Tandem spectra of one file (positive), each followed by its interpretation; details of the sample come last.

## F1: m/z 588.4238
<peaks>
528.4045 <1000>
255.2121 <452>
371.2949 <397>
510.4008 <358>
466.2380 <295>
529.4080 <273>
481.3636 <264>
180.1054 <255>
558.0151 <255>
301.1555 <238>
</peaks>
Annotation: Tentative composition C35H58NO6+. A better scan would help confirm this. Elutes at 8.5 min.

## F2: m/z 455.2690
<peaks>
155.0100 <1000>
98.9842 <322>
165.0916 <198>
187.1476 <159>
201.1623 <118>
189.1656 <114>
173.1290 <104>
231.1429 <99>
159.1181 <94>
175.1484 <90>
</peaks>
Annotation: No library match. No formula scored well. Elutes at 7.5 min.

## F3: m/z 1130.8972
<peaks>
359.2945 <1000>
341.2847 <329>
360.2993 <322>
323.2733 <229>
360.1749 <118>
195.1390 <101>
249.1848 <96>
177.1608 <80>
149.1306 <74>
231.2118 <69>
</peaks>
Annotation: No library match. No formula scored well. Elutes at 8.4 min.

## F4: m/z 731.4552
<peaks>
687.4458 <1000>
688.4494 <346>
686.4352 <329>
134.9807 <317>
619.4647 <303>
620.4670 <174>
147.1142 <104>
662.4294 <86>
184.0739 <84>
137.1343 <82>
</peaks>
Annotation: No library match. No formula scored well. Neutral losses: CH3NO to 686.4352. Elutes at 15.2 min.

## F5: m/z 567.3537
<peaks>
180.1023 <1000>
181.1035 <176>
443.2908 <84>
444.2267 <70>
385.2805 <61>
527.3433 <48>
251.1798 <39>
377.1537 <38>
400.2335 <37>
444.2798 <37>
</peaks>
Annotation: Tentative composition C32H47N4O5+. Elutes at 5.0 min.
Structure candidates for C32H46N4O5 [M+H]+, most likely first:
  COC(=O)C(Cc1ccccc1)NC(=O)C(CC(C)C)NC(=O)C(Cc1ccccc1)NC(=O)CCCCCCN (15%)
  none of these (85%)
Peak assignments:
  443.2908 = C26H39N2O4+
  385.2805 = C19H37N4O4+
  180.1023 = C10H14NO2+

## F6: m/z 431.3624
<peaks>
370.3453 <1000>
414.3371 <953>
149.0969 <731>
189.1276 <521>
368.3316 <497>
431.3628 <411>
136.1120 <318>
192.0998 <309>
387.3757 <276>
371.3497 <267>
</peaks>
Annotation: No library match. No formula scored well. By mass alone: 136.1120 C9H14N+. Elutes at 7.6 min.

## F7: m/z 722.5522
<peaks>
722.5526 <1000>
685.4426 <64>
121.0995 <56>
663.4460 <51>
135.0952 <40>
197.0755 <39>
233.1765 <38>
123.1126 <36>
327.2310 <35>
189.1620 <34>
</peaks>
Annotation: The ion is C40H77NNaO8+. Another ion of the same compound would help confirm this. Elutes at 14.5 min.

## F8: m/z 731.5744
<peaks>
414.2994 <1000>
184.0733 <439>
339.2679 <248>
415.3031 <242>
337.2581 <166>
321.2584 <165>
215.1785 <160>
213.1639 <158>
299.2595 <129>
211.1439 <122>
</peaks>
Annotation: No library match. No formula scored well. Elutes at 14.3 min.

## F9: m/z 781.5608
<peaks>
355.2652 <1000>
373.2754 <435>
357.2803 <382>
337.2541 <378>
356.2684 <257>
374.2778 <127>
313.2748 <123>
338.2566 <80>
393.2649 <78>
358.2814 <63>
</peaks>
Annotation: Tentative composition C48H77O8+. Another ion of the same compound would help confirm this. Elutes at 6.9 min.

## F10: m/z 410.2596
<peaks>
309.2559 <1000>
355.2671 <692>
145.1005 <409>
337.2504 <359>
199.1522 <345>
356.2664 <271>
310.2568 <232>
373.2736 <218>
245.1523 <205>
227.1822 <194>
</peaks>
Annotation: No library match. No formula scored well. By mass alone: 145.1005 C11H13+. Elutes at 6.2 min.

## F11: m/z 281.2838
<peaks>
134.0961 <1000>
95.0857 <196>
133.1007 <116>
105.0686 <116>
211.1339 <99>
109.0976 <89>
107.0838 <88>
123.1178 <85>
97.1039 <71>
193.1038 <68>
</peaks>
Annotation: Tentative composition C19H37O+. The call may need more than this one scan. Much of the strong signal is not assigned to this ion. Elutes at 11.5 min.

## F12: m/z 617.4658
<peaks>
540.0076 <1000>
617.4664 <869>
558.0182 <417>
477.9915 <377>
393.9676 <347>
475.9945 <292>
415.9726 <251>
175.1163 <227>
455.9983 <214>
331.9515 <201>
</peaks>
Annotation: Tentative composition C36H64NaO6+. What was isolated is the M+2 isotope of that ion. Elutes at 7.2 min.

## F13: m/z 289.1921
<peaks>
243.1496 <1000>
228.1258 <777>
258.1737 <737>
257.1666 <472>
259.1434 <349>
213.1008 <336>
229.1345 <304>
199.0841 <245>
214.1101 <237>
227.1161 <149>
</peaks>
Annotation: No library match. No formula scored well. Neutral losses: CH4O to 257.1666, C2H6O to 243.1496. Elutes at 5.0 min.

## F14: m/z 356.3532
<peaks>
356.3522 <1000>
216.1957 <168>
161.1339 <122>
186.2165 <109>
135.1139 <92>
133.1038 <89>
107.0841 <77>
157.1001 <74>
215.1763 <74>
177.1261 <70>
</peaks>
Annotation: Tentative composition C22H46NO2+. Elutes at 5.8 min.

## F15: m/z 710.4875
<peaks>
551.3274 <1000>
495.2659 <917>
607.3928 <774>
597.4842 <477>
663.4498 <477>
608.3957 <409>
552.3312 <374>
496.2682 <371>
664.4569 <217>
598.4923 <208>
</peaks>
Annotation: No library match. No formula scored well. Elutes at 15.6 min.

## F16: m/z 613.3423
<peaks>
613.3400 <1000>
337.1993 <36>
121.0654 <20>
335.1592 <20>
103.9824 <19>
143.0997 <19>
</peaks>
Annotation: Tentative composition C33H49N4O5S+. Elutes at 1.9 min.
Peak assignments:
  613.3400 = precursor
  335.1592 = C17H23N2O5+
  121.0654 = C8H9O+

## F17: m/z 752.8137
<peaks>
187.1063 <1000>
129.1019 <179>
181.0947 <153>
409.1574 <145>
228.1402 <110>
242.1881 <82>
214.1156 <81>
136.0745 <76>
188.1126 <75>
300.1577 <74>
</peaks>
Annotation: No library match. No formula scored well. By mass alone: 129.1019 C6H13N2O+. Elutes at 5.4 min.

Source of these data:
Sample origin: Homo sapiens and Solanum lycopersicum mixture
Instrument: maXis
Study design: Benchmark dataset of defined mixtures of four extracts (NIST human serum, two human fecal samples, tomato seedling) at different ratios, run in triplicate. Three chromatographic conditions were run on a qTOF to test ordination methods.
Extract: 70/30 methanol/water, SPE Oasis HLB
Serum percent: 0
Material: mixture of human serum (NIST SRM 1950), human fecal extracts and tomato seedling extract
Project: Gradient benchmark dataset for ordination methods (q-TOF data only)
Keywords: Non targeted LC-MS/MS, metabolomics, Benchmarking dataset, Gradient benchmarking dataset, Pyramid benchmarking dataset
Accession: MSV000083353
